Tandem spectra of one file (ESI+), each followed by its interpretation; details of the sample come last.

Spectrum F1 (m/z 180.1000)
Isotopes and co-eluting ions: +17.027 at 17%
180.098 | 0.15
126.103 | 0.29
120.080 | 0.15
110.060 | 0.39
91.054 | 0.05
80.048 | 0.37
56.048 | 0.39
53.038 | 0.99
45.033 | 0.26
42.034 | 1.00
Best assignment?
C10H14NO2+; most likely C10H13NO2 as [M+H]+. No structure assigned. This scan alone may not settle the call. Estimated probability 0.86. It comes off at 153 s. Energy setting: 20.
Chance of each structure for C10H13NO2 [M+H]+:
  0.25 Methyl 2-(dimethylamino)benzoate, COC(=O)c1ccccc1N(C)C
  0.04 methyl 4-(dimethylamino)benzoate, COC(=O)c1ccc(N(C)C)cc1
  0.71 something else
Assigned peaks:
  42.034: C2H4N+
  45.033: C2H5O+
  53.038: C4H5+
  56.048: C3H6N+
  80.048: C5H6N+
  91.054: C7H7+
  110.060: C6H8NO+
  120.080: C8H10N+

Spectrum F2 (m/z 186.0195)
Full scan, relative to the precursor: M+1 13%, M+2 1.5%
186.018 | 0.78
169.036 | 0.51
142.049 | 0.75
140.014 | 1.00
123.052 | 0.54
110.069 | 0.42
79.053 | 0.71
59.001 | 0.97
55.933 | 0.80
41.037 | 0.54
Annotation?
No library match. No confident formula. Neutral losses: CH2O2 to 140.014. Fragments with one fitting formula: 41.037 C3H5+. It comes off at 152 s. Energy setting: 20.

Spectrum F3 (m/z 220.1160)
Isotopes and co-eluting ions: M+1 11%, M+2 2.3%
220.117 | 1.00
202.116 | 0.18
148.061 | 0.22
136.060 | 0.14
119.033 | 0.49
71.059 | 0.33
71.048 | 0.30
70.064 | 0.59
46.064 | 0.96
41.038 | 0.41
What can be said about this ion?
Best ion formula, uncertain: C9H18NO5+. This scan alone may not settle the call. Estimated probability 0.85. It comes off at 155 s. Energy setting: 20.
Assigned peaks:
  41.038: C3H5+
  46.064: C2H8N+
  70.064: C4H8N+
  71.048: C4H7O+
  119.033: C4H7O4+
  136.060: C4H10NO4+
  148.061: C5H10NO4+
  220.117: C9H18NO5+ precursor

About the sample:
Species: Homo sapiens
MS platform: Bruker TIMS tof MS
Material: urine
Extract: FASP filtrate
This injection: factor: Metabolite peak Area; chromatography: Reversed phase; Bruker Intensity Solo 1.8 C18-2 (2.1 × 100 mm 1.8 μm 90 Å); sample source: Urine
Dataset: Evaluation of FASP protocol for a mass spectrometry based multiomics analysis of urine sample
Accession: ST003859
